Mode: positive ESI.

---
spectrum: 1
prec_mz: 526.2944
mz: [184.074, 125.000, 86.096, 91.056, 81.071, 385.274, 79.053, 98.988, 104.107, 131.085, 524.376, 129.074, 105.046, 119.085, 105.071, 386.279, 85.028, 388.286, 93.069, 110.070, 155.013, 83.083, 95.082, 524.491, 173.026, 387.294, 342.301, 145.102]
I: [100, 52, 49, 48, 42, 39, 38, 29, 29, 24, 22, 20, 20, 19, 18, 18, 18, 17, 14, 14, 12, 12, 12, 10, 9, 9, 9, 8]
assignment: [null, null, "C5H12N+", "C7H7+", "C6H9+", "C25H37O3+", "C6H7+", null, "C5H14NO+", "C10H11+", null, null, null, "C9H11+", "C8H9+", null, "C4H5O2+", "C24H38NO3+", "C7H9+", null, null, null, null, null, null, "C25H39O3+", "C20H40NO3+", "C11H13+"]
Assignment: Tentative composition C27H45NO7P+. Observed at 253 s.

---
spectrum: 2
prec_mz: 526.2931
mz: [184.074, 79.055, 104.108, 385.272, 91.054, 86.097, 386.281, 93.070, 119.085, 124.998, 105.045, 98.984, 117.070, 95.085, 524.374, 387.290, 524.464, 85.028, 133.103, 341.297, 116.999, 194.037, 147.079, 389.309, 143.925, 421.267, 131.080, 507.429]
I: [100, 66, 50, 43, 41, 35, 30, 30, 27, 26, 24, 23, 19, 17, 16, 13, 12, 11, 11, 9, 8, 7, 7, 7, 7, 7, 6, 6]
assignment: [null, "C6H7+", "C5H14NO+", null, "C7H7+", "C5H12N+", "C21H41NO3P+", "C7H9+", "C9H11+", null, null, "H4O4P+", "C9H9+", "C7H11+", null, "C25H39O3+", null, "C4H5O2+", "C10H13+", null, null, null, null, "C25H41O3+", null, "C21H42O6P+", null, null]
Assignment: The ion is C27H45NO7P+. Likely class: Glycerophospholipids. A better scan would help confirm this. Observed at 254 s.

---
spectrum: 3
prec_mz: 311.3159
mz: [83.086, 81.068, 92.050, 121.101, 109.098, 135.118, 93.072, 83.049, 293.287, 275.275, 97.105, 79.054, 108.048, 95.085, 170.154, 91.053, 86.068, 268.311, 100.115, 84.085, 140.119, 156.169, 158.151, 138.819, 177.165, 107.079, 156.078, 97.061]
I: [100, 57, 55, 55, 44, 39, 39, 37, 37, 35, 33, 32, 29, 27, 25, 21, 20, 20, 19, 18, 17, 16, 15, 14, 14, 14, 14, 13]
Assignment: Neutral losses: HNCO to 268.311. Fragments with one fitting formula: 93.072 C7H9+, 83.086 C6H11+. Formula: undetermined. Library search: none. Observed at 254 s.

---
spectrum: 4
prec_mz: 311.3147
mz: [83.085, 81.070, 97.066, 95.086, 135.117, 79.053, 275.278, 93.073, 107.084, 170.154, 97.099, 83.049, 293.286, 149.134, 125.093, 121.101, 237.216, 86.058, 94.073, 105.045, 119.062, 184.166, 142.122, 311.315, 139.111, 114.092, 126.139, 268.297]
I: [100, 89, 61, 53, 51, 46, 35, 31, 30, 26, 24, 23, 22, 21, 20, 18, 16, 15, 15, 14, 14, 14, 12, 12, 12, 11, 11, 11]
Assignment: Fragments with one fitting formula: 95.086 C7H11+, 83.085 C6H11+. Formula: undetermined. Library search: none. Observed at 257 s.

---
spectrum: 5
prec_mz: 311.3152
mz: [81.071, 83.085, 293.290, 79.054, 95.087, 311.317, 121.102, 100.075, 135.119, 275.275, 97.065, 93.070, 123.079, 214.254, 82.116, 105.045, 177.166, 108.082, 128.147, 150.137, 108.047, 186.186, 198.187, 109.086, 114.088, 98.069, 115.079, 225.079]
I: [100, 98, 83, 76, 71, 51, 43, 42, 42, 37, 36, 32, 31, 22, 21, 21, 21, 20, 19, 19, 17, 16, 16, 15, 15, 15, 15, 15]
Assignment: Fragments with one fitting formula: 108.082 C7H10N+, 95.087 C7H11+, 83.085 C6H11+, 81.071 C6H9+. Formula: undetermined. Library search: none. Observed at 259 s.

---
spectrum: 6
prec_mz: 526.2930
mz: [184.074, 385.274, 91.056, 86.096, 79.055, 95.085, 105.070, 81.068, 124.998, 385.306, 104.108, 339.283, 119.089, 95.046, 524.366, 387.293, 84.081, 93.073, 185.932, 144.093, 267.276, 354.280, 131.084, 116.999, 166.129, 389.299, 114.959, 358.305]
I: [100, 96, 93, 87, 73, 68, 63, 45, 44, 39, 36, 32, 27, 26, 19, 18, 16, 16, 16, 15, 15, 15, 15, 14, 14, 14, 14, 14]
assignment: [null, "C25H37O3+", "C7H7+", "C5H12N+", "C6H7+", "C7H11+", "C8H9+", null, null, null, "C5H14NO+", null, null, null, null, "C25H39O3+", "C5H10N+", null, null, null, null, null, null, null, null, null, "C3O3P+", null]
Assignment: Tentative composition C27H45NO7P+. Observed at 260 s.

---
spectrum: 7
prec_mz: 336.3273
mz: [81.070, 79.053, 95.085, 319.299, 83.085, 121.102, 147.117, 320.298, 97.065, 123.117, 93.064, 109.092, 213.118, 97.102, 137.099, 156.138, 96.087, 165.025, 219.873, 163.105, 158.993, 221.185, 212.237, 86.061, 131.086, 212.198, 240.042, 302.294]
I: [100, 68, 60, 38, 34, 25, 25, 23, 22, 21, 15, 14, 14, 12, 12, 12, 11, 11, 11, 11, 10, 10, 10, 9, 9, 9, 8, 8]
assignment: ["C6H9+", "C6H7+", "C7H11+", "C22H39O+", "C6H11+", "C9H13+", "C11H15+", "C21H38NO+", "C6H9O+", "C9H15+", null, null, null, "C7H13+", null, "C9H18NO+", null, null, null, null, null, null, "C14H30N+", "C4H8NO+", "C10H11+", null, null, null]
Assignment: The ion is C22H42NO+. A better scan would help confirm this. Observed at 262 s.

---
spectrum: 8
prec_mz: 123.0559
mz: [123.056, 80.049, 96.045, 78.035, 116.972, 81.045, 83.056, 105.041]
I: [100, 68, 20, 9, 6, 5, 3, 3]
assignment: ["C6H7N2O+ (precursor)", "C5H6N+", "C5H6NO+", "C5H4N+", null, "C4H5N2+", null, null]
Assignment: Likely Nicotinamide, NC(=O)c1cccnc1 (C6H6N2O, [M+H]+). A better scan would help confirm this. Observed at 264 s.
Structure candidates for C6H6N2O [M+H]+, most likely first: 0.79 Nicotinamide, NC(=O)c1cccnc1; 0.21 something else

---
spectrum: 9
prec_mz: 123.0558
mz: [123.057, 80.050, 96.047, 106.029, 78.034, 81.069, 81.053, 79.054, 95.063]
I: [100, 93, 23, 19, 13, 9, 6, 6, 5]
assignment: ["C6H7N2O+ (precursor)", "C5H6N+", null, "C6H4NO+", "C5H4N+", null, null, null, null]
Assignment: Likely Nicotinamide, NC(=O)c1cccnc1 (C6H6N2O, [M+H]+). Observed at 266 s.
Structure candidates for C6H6N2O [M+H]+, most likely first: 0.89 Nicotinamide, NC(=O)c1cccnc1; 0.11 something else

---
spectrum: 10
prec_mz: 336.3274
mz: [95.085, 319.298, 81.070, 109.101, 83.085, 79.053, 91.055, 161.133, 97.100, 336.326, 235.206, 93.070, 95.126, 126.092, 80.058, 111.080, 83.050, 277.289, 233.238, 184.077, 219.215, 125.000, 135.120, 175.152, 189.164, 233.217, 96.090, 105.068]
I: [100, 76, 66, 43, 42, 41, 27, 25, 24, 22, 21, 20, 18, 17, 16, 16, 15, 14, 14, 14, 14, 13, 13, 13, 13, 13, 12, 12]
assignment: ["C7H11+", "C22H39O+", "C6H9+", "C8H13+", "C6H11+", "C6H7+", "C7H7+", "C12H17+", "C7H13+", "C22H42NO+ (precursor)", "C16H27O+", "C7H9+", null, "C7H12NO+", null, "C7H11O+", "C5H7O+", "C20H37+", null, null, null, null, null, null, null, null, null, "C8H9+"]
Assignment: Tentative composition C22H42NO+. Observed at 266 s.

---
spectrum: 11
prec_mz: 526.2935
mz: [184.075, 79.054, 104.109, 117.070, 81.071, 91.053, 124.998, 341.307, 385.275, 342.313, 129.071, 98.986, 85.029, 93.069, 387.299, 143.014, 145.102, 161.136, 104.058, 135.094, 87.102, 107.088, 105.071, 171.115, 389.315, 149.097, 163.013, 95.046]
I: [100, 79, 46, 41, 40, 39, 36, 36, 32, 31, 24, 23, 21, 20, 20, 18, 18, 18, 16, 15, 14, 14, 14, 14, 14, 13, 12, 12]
assignment: [null, "C6H7+", null, "C9H9+", "C6H9+", "C7H7+", null, "C21H41O3+", "C25H37O3+", null, "C10H9+", null, "C4H5O2+", "C7H9+", null, null, "C11H13+", null, null, null, null, null, "C8H9+", null, null, "C10H13O+", null, null]
Assignment: The ion is C27H45NO7P+. A better scan would help confirm this. Observed at 267 s.

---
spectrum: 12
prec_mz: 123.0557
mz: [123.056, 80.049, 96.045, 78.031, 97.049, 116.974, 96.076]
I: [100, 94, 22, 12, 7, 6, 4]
assignment: ["C6H7N2O+ (precursor)", "C5H6N+", "C5H6NO+", null, null, null, null]
Assignment: Likely Nicotinamide, NC(=O)c1cccnc1 (C6H6N2O, [M+H]+). Observed at 267 s.
Structure candidates for C6H6N2O [M+H]+, most likely first: 0.89 Nicotinamide, NC(=O)c1cccnc1; 0.11 something else

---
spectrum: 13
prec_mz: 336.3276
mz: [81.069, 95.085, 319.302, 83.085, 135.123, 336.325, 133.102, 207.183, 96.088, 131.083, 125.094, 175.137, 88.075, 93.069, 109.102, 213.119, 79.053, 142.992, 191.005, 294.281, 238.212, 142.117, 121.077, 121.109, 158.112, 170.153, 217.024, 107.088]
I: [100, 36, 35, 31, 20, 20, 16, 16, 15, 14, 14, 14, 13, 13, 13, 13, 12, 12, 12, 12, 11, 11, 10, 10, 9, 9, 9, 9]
assignment: ["C6H9+", "C7H11+", "C22H39O+", "C6H11+", null, "C22H42NO+ (precursor)", "C10H13+", null, null, null, null, null, "C4H10NO+", "C7H9+", "C8H13+", null, "C6H7+", null, null, "C19H36NO+", null, null, null, null, null, "C10H20NO+", null, null]
Assignment: Tentative composition C22H42NO+. Observed at 268 s.

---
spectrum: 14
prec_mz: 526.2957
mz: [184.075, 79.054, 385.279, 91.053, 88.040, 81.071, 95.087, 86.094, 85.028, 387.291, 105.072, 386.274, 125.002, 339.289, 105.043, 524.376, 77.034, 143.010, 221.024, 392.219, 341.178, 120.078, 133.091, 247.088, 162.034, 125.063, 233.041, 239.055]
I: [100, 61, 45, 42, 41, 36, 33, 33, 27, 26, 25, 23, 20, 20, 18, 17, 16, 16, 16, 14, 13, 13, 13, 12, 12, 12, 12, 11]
assignment: [null, "C6H7+", null, "C7H7+", "C3H6NO2+", "C6H9+", "C7H11+", null, "C4H5O2+", "C25H39O3+", "C8H9+", null, null, "C21H39O3+", null, null, null, "C2H8O5P+", null, null, null, null, null, null, null, null, null, null]
Assignment: The ion is C27H45NO7P+. A better scan would help confirm this. Observed at 269 s.

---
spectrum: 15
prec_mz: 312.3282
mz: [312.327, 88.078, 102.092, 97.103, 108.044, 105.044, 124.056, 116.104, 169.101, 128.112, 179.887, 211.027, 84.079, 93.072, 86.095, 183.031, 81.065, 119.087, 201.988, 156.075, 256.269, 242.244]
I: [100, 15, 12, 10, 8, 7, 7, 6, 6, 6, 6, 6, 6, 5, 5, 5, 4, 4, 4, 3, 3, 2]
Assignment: The ion is C20H42NO+. A better scan would help confirm this. Observed at 280 s.

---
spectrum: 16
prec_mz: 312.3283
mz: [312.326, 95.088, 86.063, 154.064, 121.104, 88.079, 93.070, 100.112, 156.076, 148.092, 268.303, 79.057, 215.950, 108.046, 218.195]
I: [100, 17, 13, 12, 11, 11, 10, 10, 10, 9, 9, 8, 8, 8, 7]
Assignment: The ion is C20H42NO+. A better scan would help confirm this. Observed at 281 s.

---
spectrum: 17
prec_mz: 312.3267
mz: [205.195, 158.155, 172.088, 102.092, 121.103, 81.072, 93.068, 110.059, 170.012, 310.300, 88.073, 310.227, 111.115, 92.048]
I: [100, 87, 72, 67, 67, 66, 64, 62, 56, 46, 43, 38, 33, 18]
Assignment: Fragments with one fitting formula: 111.115 C8H15+. Formula: undetermined. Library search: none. Observed at 283 s.

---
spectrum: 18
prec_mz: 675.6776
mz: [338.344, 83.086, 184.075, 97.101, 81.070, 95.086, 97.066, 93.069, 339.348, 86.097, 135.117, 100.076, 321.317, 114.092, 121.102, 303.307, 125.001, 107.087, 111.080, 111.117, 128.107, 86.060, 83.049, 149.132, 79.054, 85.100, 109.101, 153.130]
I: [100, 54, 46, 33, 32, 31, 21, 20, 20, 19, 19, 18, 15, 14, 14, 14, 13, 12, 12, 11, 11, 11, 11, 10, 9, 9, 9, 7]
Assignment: The ion at 338.344 would be the monomer if this is a proton-bound dimer. Fragments with one fitting formula: 121.102 C9H13+, 111.117 C8H15+, 107.087 C8H11+, 97.101 C7H13+, 86.097 C5H12N+, 86.060 C4H8NO+, 85.100 C6H13+, 83.086 C6H11+. Formula candidates: C44H87N2O2+, score 0.23. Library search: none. Observed at 288 s.

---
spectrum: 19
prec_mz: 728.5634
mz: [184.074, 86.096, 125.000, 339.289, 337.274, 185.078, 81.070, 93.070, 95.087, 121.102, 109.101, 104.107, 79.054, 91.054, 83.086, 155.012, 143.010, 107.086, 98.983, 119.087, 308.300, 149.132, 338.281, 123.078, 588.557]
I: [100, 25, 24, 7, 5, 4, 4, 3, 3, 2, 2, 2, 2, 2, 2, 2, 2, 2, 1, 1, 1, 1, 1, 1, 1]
assignment: [null, "C5H12N+", null, "C21H39O3+", "C21H37O3+", null, null, null, null, null, null, null, null, null, null, null, null, null, null, null, null, null, null, null, null]
Assignment: Tentative composition C41H79NO7P+. Observed at 290 s.

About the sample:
Organism or sample type: Mus musculus
Mass spectrometer: maXis
Health: uninfected control
Material: heart tissue
Project: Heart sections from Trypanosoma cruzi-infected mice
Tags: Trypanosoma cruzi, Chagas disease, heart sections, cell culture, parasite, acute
